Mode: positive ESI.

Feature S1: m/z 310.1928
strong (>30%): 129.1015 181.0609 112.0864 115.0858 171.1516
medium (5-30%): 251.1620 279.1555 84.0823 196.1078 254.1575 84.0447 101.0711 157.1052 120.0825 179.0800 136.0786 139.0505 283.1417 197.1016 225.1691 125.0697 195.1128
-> By mass alone: 115.0858 C5H11N2O+, 101.0711 C4H9N2O+, 84.0447 C4H6NO+. No confident formula. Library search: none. RT 209 s.

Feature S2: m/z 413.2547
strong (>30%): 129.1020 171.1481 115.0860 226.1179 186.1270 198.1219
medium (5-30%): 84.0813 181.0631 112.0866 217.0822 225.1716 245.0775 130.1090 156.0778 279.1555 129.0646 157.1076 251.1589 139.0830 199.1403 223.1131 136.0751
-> By mass alone: 115.0860 C5H11N2O+, 84.0813 C5H10N+. No confident formula. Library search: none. RT 211 s.

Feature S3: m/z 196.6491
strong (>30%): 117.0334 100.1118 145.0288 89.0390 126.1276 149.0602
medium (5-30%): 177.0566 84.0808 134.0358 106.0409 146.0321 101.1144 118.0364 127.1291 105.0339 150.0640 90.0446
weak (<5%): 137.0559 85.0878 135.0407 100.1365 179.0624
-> No confident formula. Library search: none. RT 219 s.

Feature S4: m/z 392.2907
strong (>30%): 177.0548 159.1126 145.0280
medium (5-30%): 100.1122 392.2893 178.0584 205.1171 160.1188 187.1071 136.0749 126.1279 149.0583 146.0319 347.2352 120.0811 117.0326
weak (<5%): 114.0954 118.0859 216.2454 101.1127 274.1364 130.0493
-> By mass alone: 126.1279 C8H16N+, 100.1122 C6H14N+. No confident formula. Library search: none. RT 219 s.

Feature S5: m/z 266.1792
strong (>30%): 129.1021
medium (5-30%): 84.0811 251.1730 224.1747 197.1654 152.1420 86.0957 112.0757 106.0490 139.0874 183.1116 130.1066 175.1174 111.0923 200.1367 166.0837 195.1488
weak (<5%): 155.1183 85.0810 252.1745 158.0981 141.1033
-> By mass alone: 106.0490 C3H8NO3+, 86.0957 C5H12N+. No confident formula. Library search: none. RT 222 s.

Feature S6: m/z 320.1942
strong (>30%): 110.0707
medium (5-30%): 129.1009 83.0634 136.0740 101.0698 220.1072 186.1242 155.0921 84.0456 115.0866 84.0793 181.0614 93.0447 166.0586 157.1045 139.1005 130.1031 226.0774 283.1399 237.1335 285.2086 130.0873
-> Tentative composition C15H27N3NaO3+. Another ion of the same compound would help confirm this. RT 226 s.
Peak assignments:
- 93.0447 C5H5N2+
- 101.0698 C4H9N2O+
- 110.0707 C5H8N3+
- 115.0866 C5H11N2O+
- 130.0873 C6H12NO2+
- 136.0740 C6H11NNaO+
- 166.0586 C5H9N3NaO2+
- 181.0614 C8H9N2O3+

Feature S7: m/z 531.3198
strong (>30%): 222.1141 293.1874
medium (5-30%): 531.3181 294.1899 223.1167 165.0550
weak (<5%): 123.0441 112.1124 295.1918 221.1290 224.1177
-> Likely Kukoamine A, O=C(CCc1ccc(O)c(O)c1)NCCCNCCCCNCCCNC(=O)CCc1ccc(O)c(O)c1 (C28H42N4O6, [M+H]+). RT 228 s.
Possible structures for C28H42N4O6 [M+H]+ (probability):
- Kukoamine A, O=C(CCc1ccc(O)c(O)c1)NCCCNCCCCNCCCNC(=O)CCc1ccc(O)c(O)c1: 0.80
- Kukoamine B, NCCCN(CCCCNCCCNC(=O)CCc1ccc(O)c(O)c1)C(=O)CCc1ccc(O)c(O)c1: 0.14
- something else: 0.06
Peak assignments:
- 165.0550 C9H9O3+ (piece *C(=O)CCc1ccc(O)c(O)c1)
- 222.1141 C15H14N2+•
- 293.1874 C16H25N2O3+ (piece *CCCCNCCCNC(=O)CCc1ccc(O)c(O)c1)
- 531.3181 C28H43N4O6+ precursor

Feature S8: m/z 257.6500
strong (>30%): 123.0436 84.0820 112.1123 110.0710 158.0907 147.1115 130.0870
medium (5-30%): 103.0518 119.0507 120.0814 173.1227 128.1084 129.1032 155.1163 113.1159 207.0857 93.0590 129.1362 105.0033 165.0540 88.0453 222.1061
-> No confident formula. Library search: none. RT 230 s.

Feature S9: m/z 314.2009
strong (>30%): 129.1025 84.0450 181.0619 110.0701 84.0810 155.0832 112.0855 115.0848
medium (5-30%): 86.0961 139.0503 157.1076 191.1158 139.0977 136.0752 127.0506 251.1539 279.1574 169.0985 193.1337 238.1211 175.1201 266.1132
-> By mass alone: 86.0961 C5H12N+, 84.0810 C5H10N+, 84.0450 C4H6NO+. No confident formula. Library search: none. RT 231 s.

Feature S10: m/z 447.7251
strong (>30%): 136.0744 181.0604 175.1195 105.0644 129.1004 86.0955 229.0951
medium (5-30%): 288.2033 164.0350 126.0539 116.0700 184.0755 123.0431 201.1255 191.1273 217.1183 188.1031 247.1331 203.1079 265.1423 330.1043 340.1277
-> By mass alone: 116.0700 C5H10NO2+, 86.0955 C5H12N+. No confident formula. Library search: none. RT 233 s.

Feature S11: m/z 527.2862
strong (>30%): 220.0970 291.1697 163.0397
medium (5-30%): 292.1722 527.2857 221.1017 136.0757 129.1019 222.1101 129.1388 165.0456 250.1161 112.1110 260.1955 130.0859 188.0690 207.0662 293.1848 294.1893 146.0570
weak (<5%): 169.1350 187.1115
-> Tentatively O=C(C=Cc1ccc(O)c(O)c1)NCCCNCCCCNCCCNC(=O)C=Cc1ccc(O)c(O)c1 (C28H38N4O6, [M+H]+). Likely class: Cinnamic acids and derivatives. RT 246 s.
Possible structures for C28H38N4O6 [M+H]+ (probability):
- O=C(C=Cc1ccc(O)c(O)c1)NCCCNCCCCNCCCNC(=O)C=Cc1ccc(O)c(O)c1: 0.60
- NCCCNCCCCN(CCCNC(=O)C=Cc1ccc(O)c(O)c1)C(=O)C=Cc1ccc(O)c(O)c1: 0.04
- NCCCN(CCCCN(CCCN)C(=O)C=Cc1ccc(O)c(O)c1)C(=O)C=Cc1ccc(O)c(O)c1: 0.04
- something else: 0.32
Peak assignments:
- 112.1110 C7H14N+
- 129.1388 C7H17N2+
- 130.0859 C6H12NO2+
- 136.0757 C8H10NO+
- 163.0397 C9H7O3+
- 187.1115 C13H15O+
- 220.0970 C12H14NO3+
- 260.1955 C12H26N3O3+
- 291.1697 C16H23N2O3+
- 293.1848 C16H25N2O3+
- 527.2857 C28H39N4O6+ precursor

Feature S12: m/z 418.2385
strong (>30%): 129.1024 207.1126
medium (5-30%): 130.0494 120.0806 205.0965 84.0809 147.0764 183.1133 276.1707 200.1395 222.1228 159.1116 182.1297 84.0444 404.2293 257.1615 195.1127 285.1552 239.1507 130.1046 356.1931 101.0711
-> By mass alone: 130.0494 C5H8NO3+, 101.0711 C4H9N2O+, 84.0809 C5H10N+, 84.0444 C4H6NO+. No confident formula. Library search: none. RT 248 s.

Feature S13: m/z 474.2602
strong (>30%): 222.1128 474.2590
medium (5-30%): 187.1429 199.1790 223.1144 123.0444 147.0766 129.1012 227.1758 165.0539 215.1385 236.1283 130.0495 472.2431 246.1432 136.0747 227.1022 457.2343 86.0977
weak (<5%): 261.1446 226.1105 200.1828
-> Tentatively Di-dihydrocaffeoyl spermidine, O=C(CCc1ccc(O)c(O)c1)NCCCCNCCCNC(=O)CCc1ccc(O)c(O)c1 (C25H35N3O6, [M+H]+). Likely class: Phenols. RT 260 s.
Possible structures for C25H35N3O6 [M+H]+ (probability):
- Di-dihydrocaffeoyl spermidine, O=C(CCc1ccc(O)c(O)c1)NCCCCNCCCNC(=O)CCc1ccc(O)c(O)c1: 0.55
- NCCCN(CCCCNC(=O)CCc1ccc(O)c(O)c1)C(=O)CCc1ccc(O)c(O)c1: 0.15
- NCCCCN(CCCNC(=O)CCc1ccc(O)c(O)c1)C(=O)CCc1ccc(O)c(O)c1: 0.08
- NCCCNCCCCN(C(=O)CCc1ccc(O)c(O)c1)C(=O)CCc1ccc(O)c(O)c1: 0.03
- something else: 0.19
Peak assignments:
- 123.0444 C7H7O2+
- 130.0495 C5H8NO3+
- 136.0747 C8H10NO+
- 147.0766 C5H11N2O3+
- 165.0539 C9H9O3+
- 187.1429 C9H19N2O2+
- 199.1790 C11H23N2O+
- 215.1385 C10H19N2O3+
- 222.1128 C12H16NO3+
- 227.1022 C10H15N2O4+
- 227.1758 C12H23N2O2+
- 236.1283 C13H18NO3+
- 246.1432 C10H20N3O4+
- 261.1446 C11H21N2O5+
- 457.2343 C25H33N2O6+ loss of NH3
- 474.2590 C25H36N3O6+ precursor

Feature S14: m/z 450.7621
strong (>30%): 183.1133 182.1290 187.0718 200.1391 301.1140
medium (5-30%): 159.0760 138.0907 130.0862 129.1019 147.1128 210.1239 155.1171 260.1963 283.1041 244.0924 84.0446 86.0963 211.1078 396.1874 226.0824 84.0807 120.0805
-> By mass alone: 159.0760 C6H11N2O3+, 86.0963 C5H12N+, 84.0807 C5H10N+, 84.0446 C4H6NO+. No confident formula. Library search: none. RT 264 s.

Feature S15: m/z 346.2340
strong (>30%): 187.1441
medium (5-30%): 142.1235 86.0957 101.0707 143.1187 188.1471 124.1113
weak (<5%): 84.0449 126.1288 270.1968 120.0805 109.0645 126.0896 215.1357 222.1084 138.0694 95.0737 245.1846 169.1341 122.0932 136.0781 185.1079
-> Tentatively Thr-Leu-Ile, CCC(C)C(NC(=O)C(CC(C)C)NC(=O)C(N)C(C)O)C(=O)O or a related isomer (C16H31N3O5, [M+H]+). Likely class: Polypeptides. RT 264 s.
Possible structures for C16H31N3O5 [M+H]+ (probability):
- Thr-Ile-Leu, CCC(C)C(NC(=O)C(N)C(C)O)C(=O)NC(CC(C)C)C(=O)O: 0.10
- Thr-Ile-Ile, CCC(C)C(NC(=O)C(NC(=O)C(N)C(C)O)C(C)CC)C(=O)O: 0.08
- Thr-Leu-Ile, CCC(C)C(NC(=O)C(CC(C)C)NC(=O)C(N)C(C)O)C(=O)O: 0.05
- Thr-Leu-Leu, CC(C)CC(NC(=O)C(CC(C)C)NC(=O)C(N)C(C)O)C(=O)O: 0.04
- something else: 0.73
Peak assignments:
- 84.0449 C4H6NO+
- 86.0957 C5H12N+
- 101.0707 C4H9N2O+
- 124.1113 C8H14N+
- 142.1235 C8H16NO+
- 143.1187 C7H15N2O+
- 187.1441 C9H19N2O2+

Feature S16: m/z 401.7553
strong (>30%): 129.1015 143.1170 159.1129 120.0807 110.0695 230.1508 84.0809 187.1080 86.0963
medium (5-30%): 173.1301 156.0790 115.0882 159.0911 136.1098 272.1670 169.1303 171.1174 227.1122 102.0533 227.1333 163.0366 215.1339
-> By mass alone: 171.1174 C13H15+, 159.0911 C10H11N2+, 86.0963 C5H12N+, 84.0809 C5H10N+. No confident formula. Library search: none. RT 266 s.

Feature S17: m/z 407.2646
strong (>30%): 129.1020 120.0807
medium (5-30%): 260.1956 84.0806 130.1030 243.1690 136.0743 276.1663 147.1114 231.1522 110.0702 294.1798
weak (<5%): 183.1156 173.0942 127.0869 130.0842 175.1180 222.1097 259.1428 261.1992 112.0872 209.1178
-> Tentative composition C21H35N4O4+. RT 268 s.
Possible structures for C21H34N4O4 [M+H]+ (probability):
- Lys-Phe-Leu, CC(C)CC(NC(=O)C(Cc1ccccc1)NC(=O)C(N)CCCCN)C(=O)O: 0.14
- Phe-Lys-Leu, CC(C)CC(NC(=O)C(CCCCN)NC(=O)C(N)Cc1ccccc1)C(=O)O: 0.10
- Phe-Lys-Ile, CCC(C)C(NC(=O)C(CCCCN)NC(=O)C(N)Cc1ccccc1)C(=O)O: 0.09
- phenylalanylleucyllysine, CC(C)CC(NC(=O)C(N)Cc1ccccc1)C(=O)NC(CCCCN)C(=O)O: 0.06
- FIK, CCC(C)C(NC(=O)C(N)Cc1ccccc1)C(=O)NC(CCCCN)C(=O)O: 0.05
- something else: 0.56
Peak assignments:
- 84.0806 C5H10N+
- 110.0702 C5H8N3+
- 127.0869 C6H11N2O+
- 175.1180 C6H15N4O2+
- 183.1156 C14H15+
- 243.1690 C12H23N2O3+
- 260.1956 C12H26N3O3+
- 294.1798 C15H24N3O3+

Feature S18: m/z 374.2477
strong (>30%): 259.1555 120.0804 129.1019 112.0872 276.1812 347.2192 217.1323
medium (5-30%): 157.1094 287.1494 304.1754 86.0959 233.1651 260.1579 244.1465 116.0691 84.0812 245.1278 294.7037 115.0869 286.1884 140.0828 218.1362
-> By mass alone: 115.0869 C5H11N2O+, 86.0959 C5H12N+, 84.0812 C5H10N+. No confident formula. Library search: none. RT 270 s.

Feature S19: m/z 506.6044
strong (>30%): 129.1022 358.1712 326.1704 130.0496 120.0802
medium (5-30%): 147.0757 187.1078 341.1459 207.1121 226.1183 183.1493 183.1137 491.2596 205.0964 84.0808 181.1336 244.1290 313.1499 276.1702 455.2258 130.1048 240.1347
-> By mass alone: 147.0757 C5H11N2O3+, 130.0496 C5H8NO3+, 84.0808 C5H10N+. No confident formula. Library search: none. RT 286 s.

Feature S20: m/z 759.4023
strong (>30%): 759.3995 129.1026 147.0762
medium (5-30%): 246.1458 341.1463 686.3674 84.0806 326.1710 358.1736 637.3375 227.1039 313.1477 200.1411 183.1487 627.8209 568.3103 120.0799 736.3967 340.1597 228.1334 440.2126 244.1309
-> By mass alone: 84.0806 C5H10N+. No confident formula. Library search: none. RT 287 s.

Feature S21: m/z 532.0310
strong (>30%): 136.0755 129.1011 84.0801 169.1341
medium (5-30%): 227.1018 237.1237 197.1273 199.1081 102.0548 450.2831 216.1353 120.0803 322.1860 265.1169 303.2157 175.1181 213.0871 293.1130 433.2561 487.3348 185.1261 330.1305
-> By mass alone: 169.1341 C9H17N2O+, 102.0548 C4H8NO2+, 84.0801 C5H10N+. No confident formula. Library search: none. RT 288 s.

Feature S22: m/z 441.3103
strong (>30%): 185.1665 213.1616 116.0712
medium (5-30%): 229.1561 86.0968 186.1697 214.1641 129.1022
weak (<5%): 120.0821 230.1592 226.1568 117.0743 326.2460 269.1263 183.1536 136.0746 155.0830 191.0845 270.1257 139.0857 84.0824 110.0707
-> The ion is C22H41N4O5+. This scan alone may not settle the call. RT 304 s.

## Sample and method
Source: Solanum tuberosum
Acquired on: maXis Impact
Treatment: Baked
Method: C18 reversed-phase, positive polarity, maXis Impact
Material: potato tuber
Flesh color: White
Strain: Atlantic
Dataset: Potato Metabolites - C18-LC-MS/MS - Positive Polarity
Keywords: Potato metabolites
